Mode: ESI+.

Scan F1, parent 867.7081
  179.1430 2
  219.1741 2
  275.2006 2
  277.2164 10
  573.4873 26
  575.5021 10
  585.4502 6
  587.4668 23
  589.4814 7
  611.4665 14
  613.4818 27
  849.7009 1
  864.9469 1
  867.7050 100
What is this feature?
Tentative composition C55H95O7+. Retention time: 8.8 min.
Assigned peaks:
  m/z 179.1430 C12H19O+
  m/z 219.1741 C15H23O+
  m/z 275.2006 C18H27O2+
  m/z 277.2164 C18H29O2+
  m/z 573.4873 C37H65O4+
  m/z 575.5021 C37H67O4+
  m/z 585.4502 C37H61O5+
  m/z 587.4668 C37H63O5+
  m/z 589.4814 C37H65O5+
  m/z 611.4665 C39H63O5+
  m/z 613.4818 C39H65O5+
  m/z 849.7009 C55H93O6+
  m/z 867.7050 C55H95O7+ (precursor)

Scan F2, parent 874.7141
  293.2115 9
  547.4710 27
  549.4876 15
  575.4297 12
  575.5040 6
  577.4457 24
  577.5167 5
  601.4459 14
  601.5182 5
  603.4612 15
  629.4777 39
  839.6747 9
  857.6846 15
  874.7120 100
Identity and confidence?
Tentative composition C53H96NO8+. Retention time: 8.3 min.
Assigned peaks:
  m/z 293.2115 C18H29O3+
  m/z 547.4710 C35H63O4+
  m/z 549.4876 C35H65O4+
  m/z 575.4297 C35H59O6+
  m/z 575.5040 C37H67O4+
  m/z 577.4457 C35H61O6+
  m/z 577.5167 C37H69O4+
  m/z 601.4459 C37H61O6+
  m/z 601.5182 C39H69O4+
  m/z 603.4612 C37H63O6+
  m/z 629.4777 C39H65O6+
  m/z 839.6747 C53H91O7+
  m/z 857.6846 C53H93O8+
  m/z 874.7120 C53H96NO8+ (precursor)

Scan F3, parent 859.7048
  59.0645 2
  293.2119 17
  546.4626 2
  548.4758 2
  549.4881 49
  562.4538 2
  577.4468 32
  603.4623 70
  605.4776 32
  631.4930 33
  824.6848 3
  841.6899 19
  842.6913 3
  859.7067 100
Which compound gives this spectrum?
Tentative composition C53H95O8+. Another ion of the same compound would help confirm this. (p = 0.83). Retention time: 8.6 min.
Assigned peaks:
  m/z 293.2119 C18H29O3+
  m/z 549.4881 C35H65O4+
  m/z 577.4468 C35H61O6+
  m/z 603.4623 C37H63O6+
  m/z 605.4776 C37H65O6+
  m/z 631.4930 C39H67O6+
  m/z 841.6899 C53H93O7+
  m/z 859.7067 C53H95O8+ (precursor)

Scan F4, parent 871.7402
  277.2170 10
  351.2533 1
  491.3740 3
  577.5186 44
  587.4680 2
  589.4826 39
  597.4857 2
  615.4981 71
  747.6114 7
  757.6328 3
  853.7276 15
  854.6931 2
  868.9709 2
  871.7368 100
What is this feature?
Tentative composition C55H99O7+. Retention time: 8.7 min.
Assigned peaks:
  m/z 277.2170 C18H29O2+
  m/z 491.3740 C30H51O5+
  m/z 577.5186 C37H69O4+
  m/z 589.4826 C37H65O5+
  m/z 615.4981 C39H67O5+
  m/z 747.6114 C46H83O7+
  m/z 757.6328 C48H85O6+
  m/z 853.7276 C55H97O6+
  m/z 871.7368 C55H99O7+ (precursor)

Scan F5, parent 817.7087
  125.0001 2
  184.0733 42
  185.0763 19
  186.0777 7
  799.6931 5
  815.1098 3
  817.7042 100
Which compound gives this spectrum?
Tentatively the lipid SM 42:1;O2 (C47H95N2O6P, [M+H]+). The selected precursor is its M+2 isotope peak. (p = 0.63). Retention time: 8.1 min.

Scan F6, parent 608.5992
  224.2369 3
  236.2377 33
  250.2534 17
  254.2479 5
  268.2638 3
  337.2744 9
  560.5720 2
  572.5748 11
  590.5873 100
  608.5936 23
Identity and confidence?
Tentatively the lipid Cer 39:1;O2 (C39H77NO3, [M+H]+). (p = 0.62). Retention time: 8.2 min.
Assigned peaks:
  m/z 236.2377 C16H30N+
  m/z 250.2534 C17H32N+
  m/z 254.2479 C16H32NO+
  m/z 572.5748 C39H74NO+
  m/z 590.5873 C39H76NO2+
  m/z 608.5936 C39H78NO3+ (precursor)

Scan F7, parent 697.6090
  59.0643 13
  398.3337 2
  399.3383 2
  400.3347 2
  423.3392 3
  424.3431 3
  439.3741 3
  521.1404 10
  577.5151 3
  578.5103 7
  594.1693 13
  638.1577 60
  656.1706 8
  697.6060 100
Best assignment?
Ion formula C41H81N2O6+; adduct and structure open. Another ion of the same compound would help confirm this. Retention time: 8.6 min.

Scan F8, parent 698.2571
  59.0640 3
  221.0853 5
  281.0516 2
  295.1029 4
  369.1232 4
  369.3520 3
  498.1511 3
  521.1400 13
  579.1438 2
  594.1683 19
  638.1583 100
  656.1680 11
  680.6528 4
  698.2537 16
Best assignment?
Reads as siloxane background ion. A better scan would help confirm this. (p = 0.92). Retention time: 8.6 min.

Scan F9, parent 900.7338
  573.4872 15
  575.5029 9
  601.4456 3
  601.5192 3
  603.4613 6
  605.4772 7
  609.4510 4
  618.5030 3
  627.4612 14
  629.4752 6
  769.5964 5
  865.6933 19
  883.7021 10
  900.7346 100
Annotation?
Tentative composition C55H98NO8+. Retention time: 8.8 min.
Assigned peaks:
  m/z 573.4872 C37H65O4+
  m/z 575.5029 C37H67O4+
  m/z 601.4456 C37H61O6+
  m/z 601.5192 C39H69O4+
  m/z 603.4613 C37H63O6+
  m/z 605.4772 C37H65O6+
  m/z 627.4612 C39H63O6+
  m/z 629.4752 C39H65O6+
  m/z 769.5964 C48H81O7+
  m/z 865.6933 C55H93O7+
  m/z 883.7021 C55H95O8+
  m/z 900.7346 C55H98NO8+ (precursor)

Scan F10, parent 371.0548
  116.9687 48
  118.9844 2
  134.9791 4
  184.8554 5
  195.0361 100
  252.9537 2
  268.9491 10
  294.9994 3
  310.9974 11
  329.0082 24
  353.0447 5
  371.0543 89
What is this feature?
Reads as metal adduct ion. (p = 0.78). Retention time: 8.4 min.

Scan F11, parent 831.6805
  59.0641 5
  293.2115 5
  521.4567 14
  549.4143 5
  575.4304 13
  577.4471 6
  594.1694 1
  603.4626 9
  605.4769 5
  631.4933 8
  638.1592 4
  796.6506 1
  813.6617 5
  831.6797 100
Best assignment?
Tentative composition C50H91N2O7+. Another ion of the same compound would help confirm this. (p = 0.83). Retention time: 8.2 min.
Assigned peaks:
  m/z 293.2115 C18H29O3+
  m/z 521.4567 C33H61O4+
  m/z 549.4143 C33H57O6+
  m/z 575.4304 C35H59O6+
  m/z 577.4471 C35H61O6+
  m/z 603.4626 C37H63O6+
  m/z 605.4769 C37H65O6+
  m/z 631.4933 C39H67O6+
  m/z 796.6506 C50H86NO6+
  m/z 831.6797 C50H91N2O7+ (precursor)

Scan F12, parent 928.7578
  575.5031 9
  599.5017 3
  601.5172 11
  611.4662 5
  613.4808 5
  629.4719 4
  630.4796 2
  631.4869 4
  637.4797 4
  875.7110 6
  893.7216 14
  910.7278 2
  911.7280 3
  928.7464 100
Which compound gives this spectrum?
Tentative composition C57H102NO8+. Retention time: 8.5 min.
Assigned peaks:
  m/z 575.5031 C37H67O4+
  m/z 599.5017 C39H67O4+
  m/z 601.5172 C39H69O4+
  m/z 611.4662 C39H63O5+
  m/z 613.4808 C39H65O5+
  m/z 875.7110 C57H95O6+
  m/z 893.7216 C57H97O7+
  m/z 910.7278 C57H98O8+•

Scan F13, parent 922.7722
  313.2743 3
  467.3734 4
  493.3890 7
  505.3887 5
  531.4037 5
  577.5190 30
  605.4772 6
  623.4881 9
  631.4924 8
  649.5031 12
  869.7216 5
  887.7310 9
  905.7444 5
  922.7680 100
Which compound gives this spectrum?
Tentative composition C55H104NO9+. Retention time: 8.6 min.
Assigned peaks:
  m/z 313.2743 C19H37O3+
  m/z 467.3734 C28H51O5+
  m/z 493.3890 C30H53O5+
  m/z 505.3887 C31H53O5+
  m/z 577.5190 C37H69O4+
  m/z 605.4772 C37H65O6+
  m/z 623.4881 C37H67O7+
  m/z 649.5031 C39H69O7+
  m/z 869.7216 C55H97O7+
  m/z 887.7310 C55H99O8+
  m/z 905.7444 C55H101O9+
  m/z 922.7680 C55H104NO9+ (precursor)

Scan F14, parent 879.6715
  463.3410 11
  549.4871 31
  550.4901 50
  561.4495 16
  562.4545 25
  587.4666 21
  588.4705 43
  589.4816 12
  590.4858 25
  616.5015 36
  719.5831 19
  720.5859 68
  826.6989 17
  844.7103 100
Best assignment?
Ion formula C53H92NaO8+; adduct and structure open. Likely class: Glycerolipids. Another ion of the same compound would help confirm this. (p = 0.96). Retention time: 8.3 min.

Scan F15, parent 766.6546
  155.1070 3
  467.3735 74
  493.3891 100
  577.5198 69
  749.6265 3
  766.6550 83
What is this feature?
Tentative composition C46H88NO7+. Retention time: 8.3 min.
Assigned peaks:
  m/z 467.3735 C28H51O5+
  m/z 493.3891 C30H53O5+
  m/z 577.5198 C37H69O4+
  m/z 766.6550 C46H88NO7+ (precursor)

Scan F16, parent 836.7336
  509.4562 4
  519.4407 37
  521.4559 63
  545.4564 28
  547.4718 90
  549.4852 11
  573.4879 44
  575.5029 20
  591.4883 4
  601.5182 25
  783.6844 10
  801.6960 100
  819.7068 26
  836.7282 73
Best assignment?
Mass differences fit NH3 to 819.7068, H2O + NH3 to 801.6960. No confident formula. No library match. Retention time: 8.7 min.

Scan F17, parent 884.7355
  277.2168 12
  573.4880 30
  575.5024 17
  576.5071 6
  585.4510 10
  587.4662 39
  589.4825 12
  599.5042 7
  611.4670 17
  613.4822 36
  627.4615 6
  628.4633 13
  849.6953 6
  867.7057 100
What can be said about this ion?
Ion C55H98NO7+, likely [M+NH4]+ of C55H94O7; structure open. Likely class: Glycerolipids. (p = 0.96). Retention time: 8.9 min.
Assigned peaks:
  m/z 277.2168 C18H29O2+
  m/z 573.4880 C37H65O4+
  m/z 575.5024 C37H67O4+
  m/z 585.4510 C37H61O5+
  m/z 587.4662 C37H63O5+
  m/z 589.4825 C37H65O5+
  m/z 599.5042 C39H67O4+
  m/z 611.4670 C39H63O5+
  m/z 613.4822 C39H65O5+
  m/z 627.4615 C39H63O6+
  m/z 849.6953 C55H93O6+
  m/z 867.7057 C55H95O7+

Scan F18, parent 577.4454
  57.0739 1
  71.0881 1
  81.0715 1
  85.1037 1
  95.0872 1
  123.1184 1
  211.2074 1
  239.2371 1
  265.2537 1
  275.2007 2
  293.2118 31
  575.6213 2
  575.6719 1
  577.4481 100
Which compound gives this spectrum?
Formula candidates: C35H61O6+ 0.82. Top candidate: [M+H]+ of C35H60O6. Assuming C35H61O6+: main product ions: 293.2118 C18H29O3+, 275.2007 C18H27O2+, 265.2537 C18H33O+. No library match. Retention time: 8.5 min.

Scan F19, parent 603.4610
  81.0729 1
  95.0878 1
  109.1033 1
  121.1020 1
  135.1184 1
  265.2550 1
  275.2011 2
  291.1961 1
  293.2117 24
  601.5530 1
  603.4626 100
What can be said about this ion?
Formula candidates: C37H63O6+ 0.33. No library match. Retention time: 8.5 min.

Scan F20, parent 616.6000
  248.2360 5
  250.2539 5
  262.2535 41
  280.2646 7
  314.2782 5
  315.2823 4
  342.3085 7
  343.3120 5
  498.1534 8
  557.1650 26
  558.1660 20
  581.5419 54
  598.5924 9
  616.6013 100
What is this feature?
Ion formula C41H78NO2+; adduct and structure open. Retention time: 8.3 min.

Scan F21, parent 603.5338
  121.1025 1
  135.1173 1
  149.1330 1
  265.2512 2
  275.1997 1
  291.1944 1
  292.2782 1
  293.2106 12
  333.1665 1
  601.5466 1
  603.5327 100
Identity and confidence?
Tentative composition C39H71O4+. (p = 0.66). Retention time: 8.3 min.
Assigned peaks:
  m/z 135.1173 C10H15+
  m/z 149.1330 C11H17+
  m/z 265.2512 C18H33O+
  m/z 275.1997 C18H27O2+
  m/z 291.1944 C18H27O3+
  m/z 293.2106 C18H29O3+
  m/z 603.5327 C39H71O4+ (precursor)

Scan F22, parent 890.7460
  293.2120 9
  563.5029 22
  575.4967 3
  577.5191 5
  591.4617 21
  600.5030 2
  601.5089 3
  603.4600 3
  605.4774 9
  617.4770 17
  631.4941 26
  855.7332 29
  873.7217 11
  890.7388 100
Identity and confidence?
Tentative composition C54H100NO8+. (p = 0.90). Retention time: 8.8 min.
Assigned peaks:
  m/z 293.2120 C18H29O3+
  m/z 563.5029 C36H67O4+
  m/z 577.5191 C37H69O4+
  m/z 591.4617 C36H63O6+
  m/z 600.5030 C38H66NO4+
  m/z 601.5089 C38H67NO4+•
  m/z 603.4600 C37H63O6+
  m/z 605.4774 C37H65O6+
  m/z 617.4770 C38H65O6+
  m/z 631.4941 C39H67O6+
  m/z 855.7332 C54H97NO6+•
  m/z 873.7217 C54H97O8+
  m/z 890.7388 C54H100NO8+ (precursor)

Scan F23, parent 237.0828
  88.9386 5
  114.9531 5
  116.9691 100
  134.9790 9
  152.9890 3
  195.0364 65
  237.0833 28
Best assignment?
Likely calcium adduct ion: CaC8H21O3S+. (p = 0.93). Retention time: 8.3 min.

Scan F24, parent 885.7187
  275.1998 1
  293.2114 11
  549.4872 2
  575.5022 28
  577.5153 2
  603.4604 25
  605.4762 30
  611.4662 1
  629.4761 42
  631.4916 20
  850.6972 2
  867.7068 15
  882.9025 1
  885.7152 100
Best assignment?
Tentative composition C55H97O8+. Retention time: 8.6 min.
Assigned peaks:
  m/z 293.2114 C18H29O3+
  m/z 575.5022 C37H67O4+
  m/z 603.4604 C37H63O6+
  m/z 605.4762 C37H65O6+
  m/z 629.4761 C39H65O6+
  m/z 631.4916 C39H67O6+
  m/z 867.7068 C55H95O7+
  m/z 885.7152 C55H97O8+ (precursor)

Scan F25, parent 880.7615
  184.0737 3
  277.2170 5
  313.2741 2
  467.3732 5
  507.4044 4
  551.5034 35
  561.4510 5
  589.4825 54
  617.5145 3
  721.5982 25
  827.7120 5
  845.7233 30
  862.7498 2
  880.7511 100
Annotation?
Ion formula C53H102NO8+; adduct and structure open. (p = 0.97). Retention time: 8.7 min.
Assigned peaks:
  m/z 277.2170 C18H29O2+
  m/z 467.3732 C28H51O5+
  m/z 507.4044 C31H55O5+
  m/z 551.5034 C35H67O4+
  m/z 721.5982 C44H81O7+
  m/z 827.7120 C53H95O6+
  m/z 845.7233 C53H97O7+
  m/z 862.7498 C53H100NO7+
  m/z 880.7511 C53H102NO8+ (precursor)

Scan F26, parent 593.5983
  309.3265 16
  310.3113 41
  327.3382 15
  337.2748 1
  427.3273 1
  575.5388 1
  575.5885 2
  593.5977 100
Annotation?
[M+H]+ of C38H76N2O2; probably CCCCCCCCCCCCCCCCCC(=O)NCCNC(=O)CCCCCCCCCCCCCCCCC or a near isomer. (p = 0.74). Retention time: 8.1 min.
Chance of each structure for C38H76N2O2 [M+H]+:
  CCCCCCCCCCCCCCCCCC(=O)NCCNC(=O)CCCCCCCCCCCCCCCCC 74%
  not listed 26%
Assigned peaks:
  m/z 309.3265 C20H41N2+
  m/z 310.3113 C20H40NO+
  m/z 327.3382 C20H43N2O+
  m/z 575.5885 C38H75N2O+
  m/z 593.5977 C38H77N2O2+ (precursor)

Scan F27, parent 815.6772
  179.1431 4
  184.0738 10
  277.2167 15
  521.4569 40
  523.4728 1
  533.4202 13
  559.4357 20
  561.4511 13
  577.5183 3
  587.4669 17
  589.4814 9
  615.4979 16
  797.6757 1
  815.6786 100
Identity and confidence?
Tentative composition C49H92NaO7+. Retention time: 8.7 min.
Assigned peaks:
  m/z 179.1431 C12H19O+
  m/z 184.0738 C9H12O4+•
  m/z 277.2167 C18H29O2+
  m/z 559.4357 C33H60NaO5+
  m/z 587.4669 C35H64NaO5+
  m/z 615.4979 C37H68NaO5+
  m/z 815.6786 C49H92NaO7+ (precursor)

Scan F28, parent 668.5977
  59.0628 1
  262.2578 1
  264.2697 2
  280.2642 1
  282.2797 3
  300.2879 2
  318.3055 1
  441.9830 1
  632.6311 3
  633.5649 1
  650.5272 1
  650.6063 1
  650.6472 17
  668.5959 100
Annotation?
Ion formula C42H79NNaO3+; adduct and structure open. Another ion of the same compound would help confirm this. Retention time: 8.1 min.

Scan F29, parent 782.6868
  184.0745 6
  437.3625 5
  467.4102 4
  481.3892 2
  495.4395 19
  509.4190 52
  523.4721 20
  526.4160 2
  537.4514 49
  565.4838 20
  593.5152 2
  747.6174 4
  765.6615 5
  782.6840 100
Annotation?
Tentative composition C47H92NO7+. Retention time: 8.7 min.
Assigned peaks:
  m/z 184.0745 C9H12O4+•
  m/z 437.3625 C27H49O4+
  m/z 467.4102 C29H55O4+
  m/z 481.3892 C29H53O5+
  m/z 495.4395 C31H59O4+
  m/z 509.4190 C31H57O5+
  m/z 523.4721 C33H63O4+
  m/z 537.4514 C33H61O5+
  m/z 565.4838 C35H65O5+
  m/z 765.6615 C47H89O7+
  m/z 782.6840 C47H92NO7+ (precursor)

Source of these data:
Organism or sample type: Homo sapiens
Material: white subcutaneous adipose tissue
Method: QTOF positive mode
Data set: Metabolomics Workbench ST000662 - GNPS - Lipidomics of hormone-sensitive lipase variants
